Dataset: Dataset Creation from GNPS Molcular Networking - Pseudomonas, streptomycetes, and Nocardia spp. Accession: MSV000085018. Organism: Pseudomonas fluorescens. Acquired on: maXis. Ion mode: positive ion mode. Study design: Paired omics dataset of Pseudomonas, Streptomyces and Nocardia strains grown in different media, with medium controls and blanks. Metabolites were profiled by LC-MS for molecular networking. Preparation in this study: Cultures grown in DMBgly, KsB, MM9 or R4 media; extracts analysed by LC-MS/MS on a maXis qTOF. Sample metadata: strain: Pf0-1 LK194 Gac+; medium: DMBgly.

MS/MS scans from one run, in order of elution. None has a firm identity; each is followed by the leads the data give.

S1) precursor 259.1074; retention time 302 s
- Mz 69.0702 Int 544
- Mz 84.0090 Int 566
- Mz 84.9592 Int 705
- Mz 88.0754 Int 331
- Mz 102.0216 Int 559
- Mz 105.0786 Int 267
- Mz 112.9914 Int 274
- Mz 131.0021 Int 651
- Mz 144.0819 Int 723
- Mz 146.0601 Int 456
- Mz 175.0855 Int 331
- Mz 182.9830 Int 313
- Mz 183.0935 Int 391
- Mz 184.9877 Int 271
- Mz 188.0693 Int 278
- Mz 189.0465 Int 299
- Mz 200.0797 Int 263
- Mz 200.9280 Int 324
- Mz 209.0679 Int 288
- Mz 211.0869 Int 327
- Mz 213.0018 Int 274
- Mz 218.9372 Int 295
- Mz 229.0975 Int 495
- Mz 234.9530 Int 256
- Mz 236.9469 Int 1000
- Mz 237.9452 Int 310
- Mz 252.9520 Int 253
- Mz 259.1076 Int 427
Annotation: Precursor loses CH2O to 229.0975. Low-mass fragments fit 88.0754 C4H10NO+, 69.0702 C5H9+.

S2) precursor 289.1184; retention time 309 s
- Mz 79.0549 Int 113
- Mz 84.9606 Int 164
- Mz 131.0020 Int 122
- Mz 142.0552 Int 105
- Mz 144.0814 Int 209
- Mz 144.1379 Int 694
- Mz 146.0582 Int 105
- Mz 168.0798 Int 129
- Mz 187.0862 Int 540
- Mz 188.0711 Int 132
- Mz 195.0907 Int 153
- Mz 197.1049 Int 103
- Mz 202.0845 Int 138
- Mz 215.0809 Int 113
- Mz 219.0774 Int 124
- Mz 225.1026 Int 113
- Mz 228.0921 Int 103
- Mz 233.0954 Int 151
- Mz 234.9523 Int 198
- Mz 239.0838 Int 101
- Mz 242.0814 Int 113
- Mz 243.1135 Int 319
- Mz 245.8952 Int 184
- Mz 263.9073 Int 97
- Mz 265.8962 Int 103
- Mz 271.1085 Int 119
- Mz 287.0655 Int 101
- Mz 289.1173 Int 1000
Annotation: Ion formula probably C15H17N2O4+.

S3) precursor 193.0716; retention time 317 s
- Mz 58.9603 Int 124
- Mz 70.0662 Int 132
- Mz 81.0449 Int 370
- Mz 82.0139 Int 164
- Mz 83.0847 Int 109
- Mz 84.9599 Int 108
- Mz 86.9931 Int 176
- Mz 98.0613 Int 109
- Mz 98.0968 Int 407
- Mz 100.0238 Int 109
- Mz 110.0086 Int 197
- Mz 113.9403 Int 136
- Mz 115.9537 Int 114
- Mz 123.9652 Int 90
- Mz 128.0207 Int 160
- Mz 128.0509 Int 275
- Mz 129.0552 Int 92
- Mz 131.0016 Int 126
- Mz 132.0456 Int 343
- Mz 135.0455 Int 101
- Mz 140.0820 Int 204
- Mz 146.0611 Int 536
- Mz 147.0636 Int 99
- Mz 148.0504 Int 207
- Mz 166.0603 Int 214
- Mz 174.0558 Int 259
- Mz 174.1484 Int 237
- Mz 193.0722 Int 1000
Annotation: Ion formula probably C8H9N4O2+. This spectrum alone may not be enough to confirm it. Some main peaks are unassigned, so the spectrum may be mixed.

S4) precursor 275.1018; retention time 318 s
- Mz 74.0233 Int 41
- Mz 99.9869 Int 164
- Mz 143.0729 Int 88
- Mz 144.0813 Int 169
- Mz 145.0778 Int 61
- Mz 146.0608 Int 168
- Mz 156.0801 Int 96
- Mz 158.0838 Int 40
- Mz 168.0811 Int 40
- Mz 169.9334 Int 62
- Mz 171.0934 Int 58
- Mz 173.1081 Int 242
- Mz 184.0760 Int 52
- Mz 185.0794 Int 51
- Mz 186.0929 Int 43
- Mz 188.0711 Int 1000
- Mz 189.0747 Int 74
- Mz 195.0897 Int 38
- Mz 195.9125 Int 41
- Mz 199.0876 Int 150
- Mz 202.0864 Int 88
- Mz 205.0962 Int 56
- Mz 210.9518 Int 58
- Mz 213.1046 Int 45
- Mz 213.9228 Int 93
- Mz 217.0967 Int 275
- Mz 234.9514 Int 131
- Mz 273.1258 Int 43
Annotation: Ion formula probably C14H15N2O4+.
Fragment ions: 217.0967 = C12H13N2O2+ (C2H2O2 lost); 202.0864 = C12H12NO2+ (C2H3NO2 lost); 199.0876 = C12H11N2O+ (C2H4O3 lost); 188.0711 = C11H10NO2+ (C3H5NO2 lost); 184.0760 = C12H10NO+ (C2H5NO3 lost); 173.1081 = C11H13N2+; 156.0801 = C11H10N+; 146.0608 = C9H8NO+; 144.0813 = C10H10N+; 74.0233 = C2H4NO2+

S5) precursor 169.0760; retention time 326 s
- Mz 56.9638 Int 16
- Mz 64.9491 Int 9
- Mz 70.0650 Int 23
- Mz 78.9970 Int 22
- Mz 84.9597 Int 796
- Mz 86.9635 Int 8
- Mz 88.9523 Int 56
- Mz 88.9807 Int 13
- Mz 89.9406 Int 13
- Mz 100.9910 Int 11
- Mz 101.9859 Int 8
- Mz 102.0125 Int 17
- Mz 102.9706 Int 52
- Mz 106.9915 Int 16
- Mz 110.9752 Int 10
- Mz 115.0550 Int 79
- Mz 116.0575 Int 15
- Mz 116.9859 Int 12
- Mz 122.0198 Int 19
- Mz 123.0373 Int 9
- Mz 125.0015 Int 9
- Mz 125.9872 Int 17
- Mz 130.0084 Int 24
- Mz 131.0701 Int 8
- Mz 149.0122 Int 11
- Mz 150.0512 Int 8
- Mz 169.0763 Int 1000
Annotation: Probably not a sample metabolite as such: calcium adduct ion, CaC5H13N4+.

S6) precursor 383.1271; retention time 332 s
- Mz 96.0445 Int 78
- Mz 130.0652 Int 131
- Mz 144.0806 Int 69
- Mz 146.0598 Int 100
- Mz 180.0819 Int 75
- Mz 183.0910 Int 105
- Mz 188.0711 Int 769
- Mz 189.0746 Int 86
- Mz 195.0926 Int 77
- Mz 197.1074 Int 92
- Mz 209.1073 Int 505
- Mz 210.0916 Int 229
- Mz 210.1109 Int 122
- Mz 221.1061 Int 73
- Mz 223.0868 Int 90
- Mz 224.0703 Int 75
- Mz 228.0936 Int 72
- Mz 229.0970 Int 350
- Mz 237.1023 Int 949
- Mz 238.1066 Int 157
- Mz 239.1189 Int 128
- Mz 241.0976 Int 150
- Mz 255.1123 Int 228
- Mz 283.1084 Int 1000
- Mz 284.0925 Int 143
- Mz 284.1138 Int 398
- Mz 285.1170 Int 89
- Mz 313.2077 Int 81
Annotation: Low-mass fragments fit 144.0806 C10H10N+, 130.0652 C9H8N+, 96.0445 C5H6NO+. Ranked ion formulas (unconfirmed): C17H23N2O6S+, score 0.41.

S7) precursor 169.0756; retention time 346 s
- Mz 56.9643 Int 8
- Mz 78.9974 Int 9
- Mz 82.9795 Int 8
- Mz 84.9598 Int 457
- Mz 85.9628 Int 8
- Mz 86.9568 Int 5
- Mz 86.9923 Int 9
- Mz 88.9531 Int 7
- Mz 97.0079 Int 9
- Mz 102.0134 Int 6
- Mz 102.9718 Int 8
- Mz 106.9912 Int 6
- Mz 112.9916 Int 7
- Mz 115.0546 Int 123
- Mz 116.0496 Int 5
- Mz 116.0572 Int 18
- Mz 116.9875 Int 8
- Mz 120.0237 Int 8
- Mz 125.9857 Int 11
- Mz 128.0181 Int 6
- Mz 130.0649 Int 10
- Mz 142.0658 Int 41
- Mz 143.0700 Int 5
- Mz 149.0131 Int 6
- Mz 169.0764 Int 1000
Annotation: Probably not a sample metabolite as such: calcium adduct ion, CaC5H13N4+.

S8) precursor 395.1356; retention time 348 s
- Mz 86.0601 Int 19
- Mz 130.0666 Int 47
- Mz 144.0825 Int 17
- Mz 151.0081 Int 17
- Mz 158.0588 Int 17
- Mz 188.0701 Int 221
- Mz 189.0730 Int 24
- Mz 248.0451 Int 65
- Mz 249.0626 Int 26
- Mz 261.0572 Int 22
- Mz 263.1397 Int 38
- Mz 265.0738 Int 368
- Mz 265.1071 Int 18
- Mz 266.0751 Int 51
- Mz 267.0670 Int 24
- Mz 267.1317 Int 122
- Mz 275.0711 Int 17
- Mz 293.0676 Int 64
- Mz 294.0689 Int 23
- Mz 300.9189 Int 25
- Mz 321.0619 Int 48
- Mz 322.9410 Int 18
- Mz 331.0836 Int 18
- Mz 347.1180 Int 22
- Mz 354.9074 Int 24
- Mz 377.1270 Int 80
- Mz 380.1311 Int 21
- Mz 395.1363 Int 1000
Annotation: Precursor loses H2O to 377.1270. Low-mass fragments fit 86.0601 C4H8NO+.

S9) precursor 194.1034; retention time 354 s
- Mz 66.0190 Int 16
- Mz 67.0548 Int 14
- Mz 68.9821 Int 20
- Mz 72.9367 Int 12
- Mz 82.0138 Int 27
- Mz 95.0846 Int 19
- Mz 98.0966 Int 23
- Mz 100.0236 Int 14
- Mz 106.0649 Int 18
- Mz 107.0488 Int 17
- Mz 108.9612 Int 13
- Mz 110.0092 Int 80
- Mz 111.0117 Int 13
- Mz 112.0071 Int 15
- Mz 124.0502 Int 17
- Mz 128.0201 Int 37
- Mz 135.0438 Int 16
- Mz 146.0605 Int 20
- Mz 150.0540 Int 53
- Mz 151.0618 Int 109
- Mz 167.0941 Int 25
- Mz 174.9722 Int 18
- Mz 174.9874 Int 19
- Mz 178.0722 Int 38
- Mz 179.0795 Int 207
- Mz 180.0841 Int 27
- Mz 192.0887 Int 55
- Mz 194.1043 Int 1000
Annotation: Likely formula C8H11N5O ([M+H]+, ion C8H12N5O+). This scan alone may not settle the call.
Fragment ions: 194.1043 = precursor; 179.0795 = C7H9N5O+•; 178.0722 = C7H8N5O+ (CH4 lost); 151.0618 = C6H7N4O+ (C2H5N lost); 150.0540 = C6H6N4O+•; 124.0502 = C5H6N3O+ (C3H6N2 lost); 98.0966 = C6H12N+ (C2N4O lost); 67.0548 = C5H7+

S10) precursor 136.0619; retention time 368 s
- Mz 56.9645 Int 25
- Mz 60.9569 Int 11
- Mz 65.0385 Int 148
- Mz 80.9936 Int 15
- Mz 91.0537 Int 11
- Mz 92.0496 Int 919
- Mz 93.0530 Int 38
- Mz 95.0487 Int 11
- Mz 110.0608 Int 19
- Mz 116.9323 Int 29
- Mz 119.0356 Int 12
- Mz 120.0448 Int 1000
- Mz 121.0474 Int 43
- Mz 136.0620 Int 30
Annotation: Ion formula probably C5H6N5+. Some main peaks are unassigned, so the spectrum may be mixed.

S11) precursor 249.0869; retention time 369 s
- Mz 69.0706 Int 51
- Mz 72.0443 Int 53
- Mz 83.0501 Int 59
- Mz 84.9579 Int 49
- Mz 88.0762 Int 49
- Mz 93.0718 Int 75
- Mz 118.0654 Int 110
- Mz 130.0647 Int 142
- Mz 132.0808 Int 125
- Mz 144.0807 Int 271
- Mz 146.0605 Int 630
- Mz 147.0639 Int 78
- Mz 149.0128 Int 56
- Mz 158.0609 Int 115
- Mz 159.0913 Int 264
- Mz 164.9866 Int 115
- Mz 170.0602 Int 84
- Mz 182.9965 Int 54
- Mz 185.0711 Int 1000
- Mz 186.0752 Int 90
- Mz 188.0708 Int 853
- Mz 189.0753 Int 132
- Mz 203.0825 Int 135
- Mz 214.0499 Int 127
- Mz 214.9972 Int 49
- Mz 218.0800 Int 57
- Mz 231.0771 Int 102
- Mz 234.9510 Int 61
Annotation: Tentatively 2-(carboxyamino)-3-(1H-indol-3-yl)propanoic acid, O=C(O)NC(Cc1c[nH]c2ccccc12)C(=O)O (C12H12N2O4, [M+H]+). Class: Carboxylic acids and derivatives.
Fragment ions: 231.0771 = C12H11N2O3+ (H2O lost); 214.0499 = C12H8NO3+ (H2O + NH3 lost); 203.0825 = C11H11N2O2+ (CH2O2 lost); 188.0708 = C11H10NO2+ (CH3NO2 lost); 185.0711 = C11H9N2O+ (CH2O2 + H2O lost); 170.0602 = C11H8NO+ (CH5NO3 lost); 159.0913 = C10H11N2+ (C2H2O4 lost); 158.0609 = C10H8NO+ (C2H5NO3 lost); 146.0605 = C9H8NO+; 144.0807 = C10H10N+; 132.0808 = C9H10N+; 130.0647 = C9H8N+; 118.0654 = C8H8N+; 83.0501 = C5H7O+; 72.0443 = C3H6NO+; 69.0706 = C5H9+
Chance of each structure for C12H12N2O4 [M+H]+: 2-(carboxyamino)-3-(1H-indol-3-yl)propanoic acid, O=C(O)NC(Cc1c[nH]c2ccccc12)C(=O)O 0.63; not listed 0.37

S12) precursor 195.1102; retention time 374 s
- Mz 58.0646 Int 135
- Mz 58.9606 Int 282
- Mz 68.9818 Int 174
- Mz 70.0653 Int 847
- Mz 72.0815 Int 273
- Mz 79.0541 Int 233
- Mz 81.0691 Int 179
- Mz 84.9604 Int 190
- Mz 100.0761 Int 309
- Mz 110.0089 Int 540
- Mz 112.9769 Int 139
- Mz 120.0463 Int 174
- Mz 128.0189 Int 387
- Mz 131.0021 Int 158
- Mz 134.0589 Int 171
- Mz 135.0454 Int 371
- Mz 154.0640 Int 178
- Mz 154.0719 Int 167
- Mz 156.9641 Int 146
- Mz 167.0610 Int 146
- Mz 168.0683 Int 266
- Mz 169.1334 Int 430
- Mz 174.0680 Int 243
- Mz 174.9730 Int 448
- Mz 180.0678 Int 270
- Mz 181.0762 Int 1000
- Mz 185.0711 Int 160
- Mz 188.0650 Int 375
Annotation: Low-mass fragments fit 100.0761 C5H10NO+, 72.0815 C4H10N+, 70.0653 C4H8N+, 58.0646 C3H8N+.

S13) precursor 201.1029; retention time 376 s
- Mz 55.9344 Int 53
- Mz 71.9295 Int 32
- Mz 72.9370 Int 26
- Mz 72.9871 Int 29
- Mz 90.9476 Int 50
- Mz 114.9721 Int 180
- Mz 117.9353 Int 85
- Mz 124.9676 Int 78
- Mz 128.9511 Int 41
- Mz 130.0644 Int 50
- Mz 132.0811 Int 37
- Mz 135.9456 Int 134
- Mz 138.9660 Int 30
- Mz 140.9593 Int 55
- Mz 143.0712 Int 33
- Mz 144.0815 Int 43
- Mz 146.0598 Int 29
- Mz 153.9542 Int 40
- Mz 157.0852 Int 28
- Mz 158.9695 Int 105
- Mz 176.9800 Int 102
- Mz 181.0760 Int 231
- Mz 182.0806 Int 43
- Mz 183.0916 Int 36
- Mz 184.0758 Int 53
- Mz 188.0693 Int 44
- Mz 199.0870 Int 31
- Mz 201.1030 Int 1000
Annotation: Precursor loses NH3 to 184.0758. Low-mass fragments fit 144.0815 C10H10N+, 132.0811 C9H10N+.

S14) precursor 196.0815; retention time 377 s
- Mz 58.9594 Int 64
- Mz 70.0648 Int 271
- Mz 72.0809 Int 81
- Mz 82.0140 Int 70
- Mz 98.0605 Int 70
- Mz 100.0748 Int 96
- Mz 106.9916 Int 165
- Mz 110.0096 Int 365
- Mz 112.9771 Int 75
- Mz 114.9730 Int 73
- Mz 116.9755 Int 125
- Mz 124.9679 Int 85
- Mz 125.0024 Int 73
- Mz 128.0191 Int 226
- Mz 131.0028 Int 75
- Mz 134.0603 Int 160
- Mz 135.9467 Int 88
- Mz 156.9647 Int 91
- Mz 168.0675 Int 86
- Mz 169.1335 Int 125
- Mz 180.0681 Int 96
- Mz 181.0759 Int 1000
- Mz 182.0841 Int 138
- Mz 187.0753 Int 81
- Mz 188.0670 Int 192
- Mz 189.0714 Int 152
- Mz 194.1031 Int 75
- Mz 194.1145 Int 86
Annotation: Precursor loses C5H8 to 128.0191. Low-mass fragments fit 98.0605 C5H8NO+.

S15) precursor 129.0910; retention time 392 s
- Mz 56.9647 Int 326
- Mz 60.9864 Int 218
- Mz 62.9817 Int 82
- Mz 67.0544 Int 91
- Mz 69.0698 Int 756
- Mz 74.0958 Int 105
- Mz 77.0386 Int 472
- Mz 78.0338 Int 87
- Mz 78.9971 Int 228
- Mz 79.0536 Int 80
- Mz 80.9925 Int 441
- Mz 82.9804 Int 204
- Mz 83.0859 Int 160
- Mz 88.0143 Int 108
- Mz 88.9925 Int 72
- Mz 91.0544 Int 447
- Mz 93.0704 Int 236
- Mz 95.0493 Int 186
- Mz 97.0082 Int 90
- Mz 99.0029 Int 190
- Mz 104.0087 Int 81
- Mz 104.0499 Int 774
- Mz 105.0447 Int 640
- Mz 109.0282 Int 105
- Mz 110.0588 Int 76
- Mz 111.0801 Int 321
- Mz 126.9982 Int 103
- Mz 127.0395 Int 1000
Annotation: Likely formula C7H12O2 ([M+H]+, ion C7H13O2+). Some main peaks are unassigned, so the spectrum may be mixed.
